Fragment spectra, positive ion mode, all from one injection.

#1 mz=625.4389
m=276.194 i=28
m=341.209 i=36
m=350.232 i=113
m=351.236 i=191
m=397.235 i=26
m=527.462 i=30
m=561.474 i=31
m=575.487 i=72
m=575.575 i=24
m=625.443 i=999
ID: Losses from the precursor: H3PO4 to 527.462. No confident formula. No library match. Elutes at 9.7 min.

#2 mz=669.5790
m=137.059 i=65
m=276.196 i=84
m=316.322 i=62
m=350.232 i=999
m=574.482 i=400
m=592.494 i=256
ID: Ranked ion formulas (unconfirmed): C39H77N2O6+ 0.57. Assuming C39H77N2O6+: fragments: 592.494 C36H66NO5+, 574.482 C36H64NO4+, 350.232 C20H32NO4+, 316.322 C19H42NO2+, 276.196 C17H26NO2+, 137.059 C8H9O2+. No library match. Elutes at 9.8 min.

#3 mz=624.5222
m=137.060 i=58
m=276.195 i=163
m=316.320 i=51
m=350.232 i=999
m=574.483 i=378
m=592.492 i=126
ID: Best ion formula, uncertain: C37H70NO6+. Much of the strong signal is not assigned to this ion. Elutes at 9.8 min.

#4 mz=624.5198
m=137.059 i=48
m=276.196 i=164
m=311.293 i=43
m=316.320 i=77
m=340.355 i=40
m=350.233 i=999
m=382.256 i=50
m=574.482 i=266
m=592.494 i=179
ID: Best ion formula, uncertain: C37H70NO6+. Much of the strong signal is not assigned to this ion. Elutes at 9.8 min.

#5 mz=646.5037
m=81.070 i=345 "C6H9+"
m=93.070 i=248 "C7H9+"
m=95.086 i=454 "C7H11+"
m=105.070 i=242 "C8H9+"
m=119.085 i=219 "C9H11+"
m=131.086 i=250 "C10H11+"
m=171.117 i=214 "C13H15+"
m=285.243 i=999 "C17H33O3+"
m=311.258 i=369 "C19H35O3+"
m=628.528 i=262
ID: Best ion formula, uncertain: C37H69NNaO6+. This ion alone may not settle the call. Confidence 0.75. Elutes at 9.8 min.

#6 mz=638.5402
m=137.060 i=56 "C8H9O2+"
m=276.196 i=145 "C17H26NO2+"
m=350.232 i=999 "C20H32NO4+"
m=351.234 i=90
m=574.483 i=46 "C36H64NO4+ (loss of C2H8O2)"
m=575.487 i=52
m=588.499 i=357 "C37H66NO4+ (loss of CH6O2)"
m=606.509 i=208 "C37H68NO5+ (loss of CH4O)"
ID: Best ion formula, uncertain: C38H72NO6+. Confidence 0.83. Elutes at 10.0 min.

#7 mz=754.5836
m=81.070 i=999 "C6H9+"
m=95.085 i=499 "C7H11+"
m=145.101 i=367 "C11H13+"
m=173.132 i=248 "C13H17+"
m=257.226 i=893 "C19H29+"
m=274.253 i=530 "C19H32N+"
m=275.237 i=299 "C19H31O+"
m=300.289 i=348 "C18H38NO2+"
m=556.508 i=247 "C37H66NO2+"
m=574.517 i=366 "C37H68NO3+"
ID: Probably HexCer 37:3;O3, C43H79NO9, as [M+H]+. Confidence 0.78. Elutes at 10.0 min.

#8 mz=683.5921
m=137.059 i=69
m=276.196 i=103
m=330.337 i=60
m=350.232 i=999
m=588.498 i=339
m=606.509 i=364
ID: Ranked ion formulas (unconfirmed): C40H79N2O6+ 0.47. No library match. Elutes at 10.1 min.

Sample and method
Organism: Tunicata
Acquired on: 6545 Q-TOF LC/MS
Preparation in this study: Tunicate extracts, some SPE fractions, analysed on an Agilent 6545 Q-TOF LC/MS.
Method: Agilent 6545 Q-TOF LC/MS
Material: tunicate
Dataset: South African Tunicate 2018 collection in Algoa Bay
